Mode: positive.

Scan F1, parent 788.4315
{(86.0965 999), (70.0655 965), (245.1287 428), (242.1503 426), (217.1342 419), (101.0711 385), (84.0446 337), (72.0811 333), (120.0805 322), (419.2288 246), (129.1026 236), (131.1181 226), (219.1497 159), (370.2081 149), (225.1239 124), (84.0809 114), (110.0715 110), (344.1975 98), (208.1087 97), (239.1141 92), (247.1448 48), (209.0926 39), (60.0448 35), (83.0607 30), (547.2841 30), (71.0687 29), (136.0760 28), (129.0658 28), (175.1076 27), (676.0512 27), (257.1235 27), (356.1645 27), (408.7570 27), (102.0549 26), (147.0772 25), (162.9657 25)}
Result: Fragments with one fitting formula: 131.1181 C6H15N2O+, 129.1026 C6H13N2O+, 120.0805 C8H10N+, 110.0715 C5H8N3+, 101.0711 C4H9N2O+, 86.0965 C5H12N+, 84.0809 C5H10N+, 84.0446 C4H6NO+, 72.0811 C4H10N+, 70.0655 C4H8N+. It comes off at 173 s.

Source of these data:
Organism: Mus musculus
Acquired on: Q Exactive
Method: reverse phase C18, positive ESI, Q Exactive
Material: stomach
Extract: methanol-water (1:1)
Project: ABX 3D Mouse Plates 1-16
Accession: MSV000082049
